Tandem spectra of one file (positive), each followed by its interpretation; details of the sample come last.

{"id": "F1", "precMz": 552.2275, "mz": [70.064, 71.068, 91.053, 110.070, 116.069, 119.049, 136.075, 137.078, 155.091, 159.076, 185.091, 187.071, 203.101, 204.104, 210.079, 229.154, 244.127, 245.112, 266.122, 291.144, 326.204, 350.133, 351.139, 366.164, 447.185, 552.228], "intensity": [0.14, 0.01, 0.01, 0.06, 0.01, 0.01, 0.48, 0.04, 0.03, 0.07, 0.01, 0.02, 1.00, 0.07, 0.03, 0.03, 0.01, 0.02, 0.01, 0.04, 0.02, 0.05, 0.01, 0.05, 0.01, 0.08], "ann": ["C4H8N+", "", "", "C5H8N3+", "", "", "C8H10NO+", "", "", "C6H11N2O3+", "", "", "C8H15N2O4+", "", "", "", "", "", "", "", "", "C16H20N3O6+", "", "C17H24N3O6+ (loss of C7H10N2O4)", "", "precursor"]}
ID: [M+H]+ of C24H33N5O10; a weak lead is CC(NC(=O)C(N)CC(=O)O)C(=O)NC(Cc1ccc(O)cc1)C(=O)N1CCCC1C(=O)NC(CO)C(=O)O or something close to it. Likely class: Polypeptides. Eluted at 62 s.
Structure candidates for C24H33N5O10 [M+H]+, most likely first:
- 0.24 CC(NC(=O)C(N)CC(=O)O)C(=O)NC(Cc1ccc(O)cc1)C(=O)N1CCCC1C(=O)NC(CO)C(=O)O
- 0.03 NCC(=O)NC(CCC(=O)O)C(=O)NC(Cc1ccc(O)cc1)C(=O)N1CCCC1C(=O)NC(CO)C(=O)O (in silico)
- 0.73 none of these

{"id": "F2", "precMz": 302.0864, "mz": [70.065, 84.080, 86.096, 88.075, 111.025, 116.070, 123.043, 124.048, 129.101, 132.081, 139.021, 153.037, 159.092, 167.015, 168.022, 169.031, 170.038, 171.047, 181.031, 182.037, 187.025, 195.091, 199.995, 215.019, 216.022, 217.015, 285.123, 302.088], "intensity": [0.04, 0.03, 0.04, 0.16, 0.04, 0.02, 0.17, 0.02, 0.02, 0.03, 0.11, 0.02, 0.05, 0.23, 0.09, 0.05, 0.04, 0.15, 0.18, 0.06, 0.04, 0.02, 0.02, 1.00, 0.09, 0.05, 0.03, 0.42], "ann": ["", "", "", "C4H10NO+", "", "", "C7H7O2+ (loss of C6H13NOS2)", "", "", "", "C7H7OS+ (loss of C6H13NO2S)", "", "", "C8H7O2S+ (loss of C5H13NOS)", "", "C8H9O2S+ (loss of C5H11NOS)", "", "C8H11O2S+ (loss of C5H9NOS)", "C9H9O2S+ (loss of C4H11NOS)", "", "", "", "", "C9H11O2S2+ (loss of C4H9NO)", "", "", "", "precursor"]}
ID: Best ion formula, uncertain: C13H20NO3S2+. Eluted at 126 s.

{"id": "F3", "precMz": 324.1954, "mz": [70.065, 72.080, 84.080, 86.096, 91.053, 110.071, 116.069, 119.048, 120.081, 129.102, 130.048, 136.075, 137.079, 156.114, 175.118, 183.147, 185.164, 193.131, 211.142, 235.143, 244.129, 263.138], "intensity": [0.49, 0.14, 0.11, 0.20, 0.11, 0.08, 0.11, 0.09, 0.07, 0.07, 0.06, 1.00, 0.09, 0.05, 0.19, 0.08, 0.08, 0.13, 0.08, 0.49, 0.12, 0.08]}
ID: Small ions: 116.069 C5H10NO2+, 86.096 C5H12N+, 84.080 C5H10N+, 72.080 C4H10N+, 70.065 C4H8N+. Formula: undetermined. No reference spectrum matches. Eluted at 128 s.

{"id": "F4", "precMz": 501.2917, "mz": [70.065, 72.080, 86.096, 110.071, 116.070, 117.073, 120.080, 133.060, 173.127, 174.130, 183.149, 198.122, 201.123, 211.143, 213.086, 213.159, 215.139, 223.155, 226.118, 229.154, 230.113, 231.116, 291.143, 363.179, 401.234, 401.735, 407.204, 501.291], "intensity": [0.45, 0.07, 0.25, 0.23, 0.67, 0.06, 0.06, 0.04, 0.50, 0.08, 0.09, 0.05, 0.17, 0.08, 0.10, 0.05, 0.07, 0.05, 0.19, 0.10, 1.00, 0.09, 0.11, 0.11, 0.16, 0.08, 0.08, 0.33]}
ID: Small ions: 120.080 C8H10N+, 116.070 C5H10NO2+, 86.096 C5H12N+, 72.080 C4H10N+, 70.065 C4H8N+. Formula: undetermined. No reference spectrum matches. Eluted at 326 s.

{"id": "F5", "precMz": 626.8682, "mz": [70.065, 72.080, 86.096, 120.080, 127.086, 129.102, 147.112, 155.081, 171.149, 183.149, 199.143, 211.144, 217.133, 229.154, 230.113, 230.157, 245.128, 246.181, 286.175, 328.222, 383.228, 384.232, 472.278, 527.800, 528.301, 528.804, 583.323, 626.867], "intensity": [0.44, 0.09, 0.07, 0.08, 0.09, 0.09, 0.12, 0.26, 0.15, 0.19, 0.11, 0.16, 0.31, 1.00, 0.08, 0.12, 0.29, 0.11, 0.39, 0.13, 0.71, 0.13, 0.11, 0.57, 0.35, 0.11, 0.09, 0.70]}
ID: Small ions: 120.080 C8H10N+, 86.096 C5H12N+, 72.080 C4H10N+, 70.065 C4H8N+. Formula: undetermined. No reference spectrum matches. Eluted at 342 s.

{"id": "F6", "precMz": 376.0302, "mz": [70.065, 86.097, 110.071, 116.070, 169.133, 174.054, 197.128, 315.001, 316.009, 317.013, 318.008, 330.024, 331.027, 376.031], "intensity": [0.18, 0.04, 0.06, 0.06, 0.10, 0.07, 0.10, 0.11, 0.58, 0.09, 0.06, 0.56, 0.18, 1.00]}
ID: Mass differences fit CH2O2 to 330.024, C2H4O2 to 316.009. Small ions: 116.070 C5H10NO2+, 86.097 C5H12N+, 70.065 C4H8N+. Formula: undetermined. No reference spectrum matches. Eluted at 368 s.

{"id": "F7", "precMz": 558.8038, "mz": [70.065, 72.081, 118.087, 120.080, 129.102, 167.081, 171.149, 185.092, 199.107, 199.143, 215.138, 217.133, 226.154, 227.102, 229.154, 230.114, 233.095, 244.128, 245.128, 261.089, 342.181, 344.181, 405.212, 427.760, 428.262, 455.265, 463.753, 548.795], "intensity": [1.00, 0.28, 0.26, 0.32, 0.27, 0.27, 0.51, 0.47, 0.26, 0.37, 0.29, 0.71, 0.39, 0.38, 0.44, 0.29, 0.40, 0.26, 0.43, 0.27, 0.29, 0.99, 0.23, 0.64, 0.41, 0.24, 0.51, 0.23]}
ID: Small ions: 120.080 C8H10N+, 118.087 C5H12NO2+, 72.081 C4H10N+, 70.065 C4H8N+. Formula: undetermined. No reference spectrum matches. Eluted at 372 s.

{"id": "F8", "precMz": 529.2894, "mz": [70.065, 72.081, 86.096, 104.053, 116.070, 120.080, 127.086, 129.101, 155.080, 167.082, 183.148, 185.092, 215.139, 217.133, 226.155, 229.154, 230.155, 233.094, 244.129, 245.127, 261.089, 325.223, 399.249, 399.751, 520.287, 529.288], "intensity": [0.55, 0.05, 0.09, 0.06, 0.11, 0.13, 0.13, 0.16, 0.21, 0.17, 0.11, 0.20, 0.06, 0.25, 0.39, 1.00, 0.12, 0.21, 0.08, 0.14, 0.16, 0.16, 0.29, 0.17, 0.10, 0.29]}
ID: Small ions: 120.080 C8H10N+, 116.070 C5H10NO2+, 86.096 C5H12N+, 72.081 C4H10N+, 70.065 C4H8N+. Formula: undetermined. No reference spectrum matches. Eluted at 374 s.

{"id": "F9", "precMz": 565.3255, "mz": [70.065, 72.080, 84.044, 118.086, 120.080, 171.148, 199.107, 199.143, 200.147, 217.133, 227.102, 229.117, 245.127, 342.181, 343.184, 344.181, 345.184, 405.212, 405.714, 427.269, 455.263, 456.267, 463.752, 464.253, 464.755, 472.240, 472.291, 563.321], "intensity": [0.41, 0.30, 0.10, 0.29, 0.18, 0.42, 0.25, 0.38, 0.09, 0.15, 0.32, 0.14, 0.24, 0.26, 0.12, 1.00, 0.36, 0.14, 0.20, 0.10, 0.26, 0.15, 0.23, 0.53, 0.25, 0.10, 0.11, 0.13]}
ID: Small ions: 120.080 C8H10N+, 118.086 C5H12NO2+, 84.044 C4H6NO+, 72.080 C4H10N+, 70.065 C4H8N+. Formula: undetermined. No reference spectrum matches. Eluted at 394 s.

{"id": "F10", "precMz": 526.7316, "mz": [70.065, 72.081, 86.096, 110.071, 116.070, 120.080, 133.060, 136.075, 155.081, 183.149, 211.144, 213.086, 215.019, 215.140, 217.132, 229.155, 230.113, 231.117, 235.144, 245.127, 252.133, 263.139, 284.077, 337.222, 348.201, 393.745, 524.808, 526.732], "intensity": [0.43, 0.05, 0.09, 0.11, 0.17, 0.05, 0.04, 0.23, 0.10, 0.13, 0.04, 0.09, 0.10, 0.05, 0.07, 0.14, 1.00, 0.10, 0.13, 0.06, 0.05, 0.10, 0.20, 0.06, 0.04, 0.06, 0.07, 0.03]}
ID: Small ions: 116.070 C5H10NO2+, 86.096 C5H12N+, 70.065 C4H8N+. Formula: undetermined. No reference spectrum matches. Eluted at 398 s.

{"id": "F11", "precMz": 274.0017, "mz": [136.021, 178.984, 179.991, 181.001, 195.017, 195.988, 206.981, 207.988, 208.997, 212.973, 216.967, 225.945, 239.960, 240.968, 241.971, 242.966, 255.991, 256.993, 257.989, 274.002], "intensity": [0.03, 0.06, 0.04, 0.14, 0.03, 0.06, 0.05, 0.08, 0.06, 0.07, 0.03, 0.04, 0.14, 0.55, 0.07, 0.05, 1.00, 0.13, 0.06, 0.73], "ann": ["", "", "C8H6NS2+ (loss of C2H6O2S)", "", "", "C8H6NOS2+ (loss of C2H6OS)", "", "C9H6NOS2+ (loss of CH6OS)", "", "", "", "", "C9H6NOS3+ (loss of CH6O)", "", "", "", "C10H10NOS3+ (loss of H2O)", "", "", "precursor"]}
ID: Likely 7-hydroxy-5,8-bis(methylsulanyl)-4H-1,4-benzothiazin-3-one, CSc1cc(O)c(SC)c2c1NC(=O)CS2 (C10H11NO2S3, [M+H]+). Eluted at 402 s.
Structure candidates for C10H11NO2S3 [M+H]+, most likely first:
- 0.81 7-hydroxy-5,8-bis(methylsulanyl)-4H-1,4-benzothiazin-3-one, CSc1cc(O)c(SC)c2c1NC(=O)CS2
- 0.19 none of these

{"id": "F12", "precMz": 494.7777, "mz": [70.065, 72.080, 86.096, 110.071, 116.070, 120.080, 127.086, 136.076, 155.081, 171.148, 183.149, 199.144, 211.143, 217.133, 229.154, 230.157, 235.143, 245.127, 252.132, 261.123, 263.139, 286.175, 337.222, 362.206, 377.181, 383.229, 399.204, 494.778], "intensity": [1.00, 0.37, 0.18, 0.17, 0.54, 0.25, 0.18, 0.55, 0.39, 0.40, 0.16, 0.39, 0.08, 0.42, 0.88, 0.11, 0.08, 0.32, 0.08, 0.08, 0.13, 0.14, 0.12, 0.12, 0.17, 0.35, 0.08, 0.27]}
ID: Small ions: 120.080 C8H10N+, 116.070 C5H10NO2+, 86.096 C5H12N+, 72.080 C4H10N+, 70.065 C4H8N+. Formula: undetermined. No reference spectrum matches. Eluted at 405 s.

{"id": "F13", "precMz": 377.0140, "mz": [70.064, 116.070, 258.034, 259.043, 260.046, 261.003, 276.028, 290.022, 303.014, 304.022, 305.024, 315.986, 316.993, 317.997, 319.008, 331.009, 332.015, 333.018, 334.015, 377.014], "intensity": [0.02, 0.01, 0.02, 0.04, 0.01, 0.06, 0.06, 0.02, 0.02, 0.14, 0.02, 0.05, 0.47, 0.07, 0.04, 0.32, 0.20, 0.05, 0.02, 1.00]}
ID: Mass differences fit CH2O2 to 331.009, C2H4O2 to 316.993. Formula: undetermined. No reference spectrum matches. Eluted at 415 s.

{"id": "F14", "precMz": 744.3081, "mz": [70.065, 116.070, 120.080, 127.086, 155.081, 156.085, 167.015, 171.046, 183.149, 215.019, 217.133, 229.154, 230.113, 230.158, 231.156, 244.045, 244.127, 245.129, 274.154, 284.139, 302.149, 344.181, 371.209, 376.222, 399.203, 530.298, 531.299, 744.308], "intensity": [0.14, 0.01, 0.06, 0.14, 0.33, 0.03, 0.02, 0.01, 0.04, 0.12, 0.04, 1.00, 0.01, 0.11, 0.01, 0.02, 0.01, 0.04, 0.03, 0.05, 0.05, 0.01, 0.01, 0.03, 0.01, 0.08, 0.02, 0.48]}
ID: Small ions: 120.080 C8H10N+, 70.065 C4H8N+. Formula: undetermined. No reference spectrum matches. Eluted at 437 s.

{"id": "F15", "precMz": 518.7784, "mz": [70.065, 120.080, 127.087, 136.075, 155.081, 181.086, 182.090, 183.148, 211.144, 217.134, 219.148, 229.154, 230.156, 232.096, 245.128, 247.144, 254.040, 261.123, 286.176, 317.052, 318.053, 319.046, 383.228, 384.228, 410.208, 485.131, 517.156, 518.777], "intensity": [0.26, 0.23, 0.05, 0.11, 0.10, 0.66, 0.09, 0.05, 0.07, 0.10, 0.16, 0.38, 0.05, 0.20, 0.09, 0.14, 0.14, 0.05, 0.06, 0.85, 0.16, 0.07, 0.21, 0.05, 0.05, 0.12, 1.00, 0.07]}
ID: Small ions: 120.080 C8H10N+, 70.065 C4H8N+. Formula: undetermined. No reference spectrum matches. Eluted at 438 s.

{"id": "F16", "precMz": 517.1571, "mz": [70.065, 104.052, 110.071, 116.072, 120.080, 136.075, 181.085, 182.089, 183.149, 201.078, 217.133, 219.148, 229.154, 232.097, 233.100, 245.127, 247.144, 254.041, 255.044, 269.048, 302.028, 303.034, 317.052, 318.055, 319.049, 383.232, 485.131, 517.157], "intensity": [0.13, 0.02, 0.04, 0.02, 0.07, 0.04, 0.67, 0.06, 0.02, 0.02, 0.03, 0.03, 0.17, 0.08, 0.02, 0.02, 0.02, 0.11, 0.02, 0.03, 0.12, 0.02, 1.00, 0.16, 0.08, 0.03, 0.05, 0.90], "ann": ["C4H8N+", "", "C5H8N3+", "", "C8H10N+", "", "C10H13O3+", "", "", "", "", "", "", "C13H14NO3+", "", "", "", "C10H12N3OS2+", "", "", "C15H12NO2S2+", "", "", "", "", "", "C23H25N4O4S2+ (loss of CH4O)", "precursor"]}
ID: Best ion formula, uncertain: C24H29N4O5S2+. Eluted at 439 s.

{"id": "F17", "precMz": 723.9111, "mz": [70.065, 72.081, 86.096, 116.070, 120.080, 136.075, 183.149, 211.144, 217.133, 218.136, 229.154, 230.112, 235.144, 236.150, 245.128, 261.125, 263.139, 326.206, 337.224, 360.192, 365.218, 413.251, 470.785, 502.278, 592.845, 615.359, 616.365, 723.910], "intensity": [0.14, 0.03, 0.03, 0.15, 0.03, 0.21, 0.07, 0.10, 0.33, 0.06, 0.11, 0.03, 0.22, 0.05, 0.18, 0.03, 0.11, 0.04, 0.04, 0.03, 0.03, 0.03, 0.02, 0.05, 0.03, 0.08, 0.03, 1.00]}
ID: Small ions: 120.080 C8H10N+, 116.070 C5H10NO2+, 86.096 C5H12N+, 72.081 C4H10N+, 70.065 C4H8N+. Formula: undetermined. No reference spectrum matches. Eluted at 457 s.

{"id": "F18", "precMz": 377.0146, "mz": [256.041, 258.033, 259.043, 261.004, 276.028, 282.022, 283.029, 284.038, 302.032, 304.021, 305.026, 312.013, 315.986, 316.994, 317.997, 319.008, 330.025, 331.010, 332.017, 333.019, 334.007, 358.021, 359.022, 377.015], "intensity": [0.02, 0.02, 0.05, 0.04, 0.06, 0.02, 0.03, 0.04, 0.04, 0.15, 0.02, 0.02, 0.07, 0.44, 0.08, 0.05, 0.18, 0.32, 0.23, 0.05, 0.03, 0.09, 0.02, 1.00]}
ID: Mass differences fit CH2O2 to 331.010, C2H4O2 to 316.994. Formula: undetermined. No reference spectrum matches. Eluted at 472 s.

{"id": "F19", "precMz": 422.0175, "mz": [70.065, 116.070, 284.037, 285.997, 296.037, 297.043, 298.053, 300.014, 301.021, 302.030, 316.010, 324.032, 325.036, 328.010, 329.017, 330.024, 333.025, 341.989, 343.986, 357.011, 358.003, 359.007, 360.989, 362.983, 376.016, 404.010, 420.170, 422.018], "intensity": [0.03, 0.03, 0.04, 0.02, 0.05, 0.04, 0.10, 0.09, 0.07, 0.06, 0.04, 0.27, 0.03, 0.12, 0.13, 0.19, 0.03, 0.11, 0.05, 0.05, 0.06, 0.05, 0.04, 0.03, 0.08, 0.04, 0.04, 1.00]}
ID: Mass differences fit CH2O2 + H2O to 358.003. Small ions: 116.070 C5H10NO2+, 70.065 C4H8N+. Formula candidates: C14H16NO10S2+, score 0.18. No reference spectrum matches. Eluted at 497 s.

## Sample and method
Organism: Burkholderia
Mass spectrometer: impact
Run details: time: 24 h; extract: solid-phase extraction; medium: LB; strain: Burkholderia cenocepacia C5424
Title: Burkholderia trimethoprim LB
MassIVE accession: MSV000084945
